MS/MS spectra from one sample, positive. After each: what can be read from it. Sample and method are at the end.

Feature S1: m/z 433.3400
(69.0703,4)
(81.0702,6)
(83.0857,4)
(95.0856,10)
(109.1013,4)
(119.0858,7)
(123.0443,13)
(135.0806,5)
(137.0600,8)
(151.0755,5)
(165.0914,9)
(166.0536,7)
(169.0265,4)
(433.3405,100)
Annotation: Low-mass fragments fit 165.0914 C10H13O2+, 123.0443 C7H7O2+, 95.0856 C7H11+. RT 366 s.

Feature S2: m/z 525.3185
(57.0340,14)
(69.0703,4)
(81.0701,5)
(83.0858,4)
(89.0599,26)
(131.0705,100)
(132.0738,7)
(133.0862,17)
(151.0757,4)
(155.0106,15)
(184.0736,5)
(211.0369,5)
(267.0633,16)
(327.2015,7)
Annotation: Tentative formulas, best first: C25H50O9P+ (92% of fragment height). Low-mass fragments fit 131.0705 C6H11O3+, 89.0599 C4H9O2+, 57.0340 C3H5O+. Possible markers: 89.0599 (polyethylene glycol unit). RT 368 s.

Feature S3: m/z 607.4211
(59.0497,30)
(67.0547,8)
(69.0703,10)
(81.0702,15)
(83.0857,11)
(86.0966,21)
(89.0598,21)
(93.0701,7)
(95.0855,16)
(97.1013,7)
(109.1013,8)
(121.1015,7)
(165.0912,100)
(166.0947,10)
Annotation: Low-mass fragments fit 165.0912 C10H13O2+, 89.0598 C4H9O2+, 86.0966 C5H12N+. Possible markers: 89.0598 (polyethylene glycol unit). RT 372 s.

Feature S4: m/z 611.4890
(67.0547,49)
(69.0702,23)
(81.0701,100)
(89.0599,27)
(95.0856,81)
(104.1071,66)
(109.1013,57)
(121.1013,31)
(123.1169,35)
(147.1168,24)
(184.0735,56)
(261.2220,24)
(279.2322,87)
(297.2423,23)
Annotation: Low-mass fragments fit 104.1071 C5H14NO+, 95.0856 C7H11+, 81.0701 C6H9+. Possible markers: 104.1071 (choline). RT 372 s.

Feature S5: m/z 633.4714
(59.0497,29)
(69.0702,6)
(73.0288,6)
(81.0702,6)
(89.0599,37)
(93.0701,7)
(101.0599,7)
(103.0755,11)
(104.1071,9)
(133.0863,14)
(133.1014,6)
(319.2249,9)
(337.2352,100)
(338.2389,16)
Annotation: Ion formula probably C36H66NaO7+. A better scan would help confirm this. RT 372 s.

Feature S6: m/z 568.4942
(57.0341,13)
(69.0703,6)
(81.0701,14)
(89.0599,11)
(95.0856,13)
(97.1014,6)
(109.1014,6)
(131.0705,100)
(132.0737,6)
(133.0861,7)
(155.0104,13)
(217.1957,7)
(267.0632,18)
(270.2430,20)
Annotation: Ion formula probably C34H66NO5+. RT 376 s.

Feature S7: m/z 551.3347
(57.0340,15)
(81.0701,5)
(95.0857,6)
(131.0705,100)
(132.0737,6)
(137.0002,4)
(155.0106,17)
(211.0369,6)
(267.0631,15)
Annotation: Ion formula probably C27H52O9P+. RT 378 s.

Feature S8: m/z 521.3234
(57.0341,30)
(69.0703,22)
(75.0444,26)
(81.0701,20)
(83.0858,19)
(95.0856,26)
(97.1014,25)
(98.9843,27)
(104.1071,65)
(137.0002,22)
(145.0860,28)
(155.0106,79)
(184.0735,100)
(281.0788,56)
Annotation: Low-mass fragments fit 145.0860 C7H13O3+, 104.1071 C5H14NO+, 95.0856 C7H11+. Possible markers: 104.1071 (choline). RT 385 s.

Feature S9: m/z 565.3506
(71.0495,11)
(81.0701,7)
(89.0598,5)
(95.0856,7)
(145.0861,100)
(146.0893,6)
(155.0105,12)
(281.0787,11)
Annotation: Ion formula probably C28H54O9P+. RT 393 s.

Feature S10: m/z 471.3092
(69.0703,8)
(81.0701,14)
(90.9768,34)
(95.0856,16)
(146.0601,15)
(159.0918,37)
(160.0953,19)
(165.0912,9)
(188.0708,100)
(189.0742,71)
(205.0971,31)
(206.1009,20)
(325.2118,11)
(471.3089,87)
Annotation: Low-mass fragments fit 159.0918 C10H11N2+, 95.0856 C7H11+, 81.0701 C6H9+. Possible markers: 159.0918 (tryptophan immonium). RT 396 s.

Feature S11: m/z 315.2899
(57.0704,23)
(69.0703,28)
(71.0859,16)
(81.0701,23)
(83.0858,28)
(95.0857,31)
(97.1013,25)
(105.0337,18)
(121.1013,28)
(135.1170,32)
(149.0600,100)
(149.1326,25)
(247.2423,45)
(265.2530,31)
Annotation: Likely formula C19H38O3 ([M+H]+, ion C19H39O3+). Likely class: Fatty Acyls. RT 397 s.
Possible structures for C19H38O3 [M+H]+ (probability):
- methyl 8-hydroxyoctadecanoate, CCCCCCCCCCC(O)CCCCCCC(=O)OC, p=0.06
- methyl (9R)-9-hydroxyoctadecanoate, CCCCCCCCCC(O)CCCCCCCC(=O)OC, p=0.04
- methyl 13-hydroxyoctadecanoate, CCCCCC(O)CCCCCCCCCCCC(=O)OC, p=0.03
- Octadecanoic acid, 7-hydroxy-, methyl ester, CCCCCCCCCCCC(O)CCCCCC(=O)OC, p=0.03
- something else, p=0.84

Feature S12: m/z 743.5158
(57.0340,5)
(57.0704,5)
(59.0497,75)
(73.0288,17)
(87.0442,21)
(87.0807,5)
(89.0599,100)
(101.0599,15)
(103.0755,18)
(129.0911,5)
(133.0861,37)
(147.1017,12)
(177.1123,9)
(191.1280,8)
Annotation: Tentative formulas, best first: C37H75O14+ (94% of fragment height). Top candidate: [M+H]+ of C37H74O14. Low-mass fragments fit 89.0599 C4H9O2+, 87.0442 C4H7O2+, 59.0497 C3H7O+. Possible markers: 89.0599 (polyethylene glycol unit). RT 404 s.

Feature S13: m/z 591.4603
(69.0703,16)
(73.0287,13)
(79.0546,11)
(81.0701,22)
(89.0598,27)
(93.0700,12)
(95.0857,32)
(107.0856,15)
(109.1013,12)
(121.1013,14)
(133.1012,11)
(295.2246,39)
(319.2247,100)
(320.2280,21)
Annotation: Ion formula probably C34H64NaO6+. Another ion of the same compound would help confirm this. RT 411 s.

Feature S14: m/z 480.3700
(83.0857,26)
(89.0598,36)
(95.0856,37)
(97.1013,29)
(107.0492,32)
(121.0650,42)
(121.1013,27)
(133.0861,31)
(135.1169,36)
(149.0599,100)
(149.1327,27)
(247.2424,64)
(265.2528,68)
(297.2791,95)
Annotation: Likely formula C28H46O5 ([M+NH4]+, ion C28H50NO5+). A better scan would help confirm this. RT 423 s.

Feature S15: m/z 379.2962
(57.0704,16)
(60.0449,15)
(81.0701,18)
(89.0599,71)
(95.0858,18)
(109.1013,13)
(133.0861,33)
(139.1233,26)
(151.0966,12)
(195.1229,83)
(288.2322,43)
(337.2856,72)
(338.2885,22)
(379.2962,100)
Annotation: Mass differences fit C2H2O to 337.2856, C3H9NO2 to 288.2322. Low-mass fragments fit 139.1233 C8H15N2+, 89.0599 C4H9O2+, 81.0701 C6H9+. Possible markers: 89.0599 (polyethylene glycol unit). RT 435 s.

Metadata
Species: Mus musculus
MS platform: Q Exactive
Sample: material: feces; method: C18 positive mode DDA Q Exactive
Title: Maternal Infant Mouse Antibiotics
Keywords: antibiotics, milk
Repository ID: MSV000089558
